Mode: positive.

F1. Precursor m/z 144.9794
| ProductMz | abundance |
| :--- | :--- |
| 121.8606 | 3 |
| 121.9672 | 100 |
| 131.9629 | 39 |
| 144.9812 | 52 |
Reads as inorganic or metal-containing ion. Estimated probability 0.80. It comes off at 624 s.

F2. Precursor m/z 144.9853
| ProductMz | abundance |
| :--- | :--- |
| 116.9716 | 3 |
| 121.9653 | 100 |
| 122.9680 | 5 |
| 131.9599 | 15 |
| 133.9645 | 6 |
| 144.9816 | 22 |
Tentative composition C5H2N2NaS+. Much of the strong signal is not assigned to this ion. It comes off at 627 s.

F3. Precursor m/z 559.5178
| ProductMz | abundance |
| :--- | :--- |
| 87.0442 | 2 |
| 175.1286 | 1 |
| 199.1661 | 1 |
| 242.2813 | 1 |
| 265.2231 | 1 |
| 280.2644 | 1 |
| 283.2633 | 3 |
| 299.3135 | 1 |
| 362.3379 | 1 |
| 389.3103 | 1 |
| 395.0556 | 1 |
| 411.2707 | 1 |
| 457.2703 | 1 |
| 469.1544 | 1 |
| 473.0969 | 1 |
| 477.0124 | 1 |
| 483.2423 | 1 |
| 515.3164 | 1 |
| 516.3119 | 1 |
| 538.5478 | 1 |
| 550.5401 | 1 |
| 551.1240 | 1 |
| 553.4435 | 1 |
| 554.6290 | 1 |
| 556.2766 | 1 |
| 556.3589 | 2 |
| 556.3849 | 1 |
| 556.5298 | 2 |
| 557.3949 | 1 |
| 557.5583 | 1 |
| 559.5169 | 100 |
Tentative composition C34H68N2NaO2+. This ion alone may not settle the call. It comes off at 625 s.

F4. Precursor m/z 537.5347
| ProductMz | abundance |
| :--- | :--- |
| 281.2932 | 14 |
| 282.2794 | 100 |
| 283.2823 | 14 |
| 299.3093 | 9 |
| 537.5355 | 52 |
Tentatively N-[2-(hexadecanoylamino)ethyl]hexadecanamide, CCCCCCCCCCCCCCCC(=O)NCCNC(=O)CCCCCCCCCCCCCCC or a related isomer (C34H68N2O2, [M+H]+). Class: Fatty Acyls. A better scan would help confirm this. Estimated probability 0.53. It comes off at 626 s.
Possible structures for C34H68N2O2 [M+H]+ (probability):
- N-[2-(hexadecanoylamino)ethyl]hexadecanamide, CCCCCCCCCCCCCCCC(=O)NCCNC(=O)CCCCCCCCCCCCCCC (0.53)
- not listed (0.47)

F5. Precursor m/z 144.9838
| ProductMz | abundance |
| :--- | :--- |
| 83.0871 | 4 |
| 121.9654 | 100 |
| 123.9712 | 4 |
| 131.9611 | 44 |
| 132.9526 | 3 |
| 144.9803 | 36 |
Tentative composition C5H2N2NaS+. A better scan would help confirm this. Much of the strong signal is not assigned to this ion. It comes off at 625 s.

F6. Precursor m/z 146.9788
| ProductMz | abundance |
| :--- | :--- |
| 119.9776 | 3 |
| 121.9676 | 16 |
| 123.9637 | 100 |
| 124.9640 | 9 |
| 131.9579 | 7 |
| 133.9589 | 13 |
Reads as inorganic or metal-containing ion. Estimated probability 0.80. It comes off at 626 s.

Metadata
Source: Homo sapiens
Mass spectrometer: maXis
Study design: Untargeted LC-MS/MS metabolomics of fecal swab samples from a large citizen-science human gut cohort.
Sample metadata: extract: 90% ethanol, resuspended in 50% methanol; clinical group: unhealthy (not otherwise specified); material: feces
Title: AmericanGut3K dataset
MassIVE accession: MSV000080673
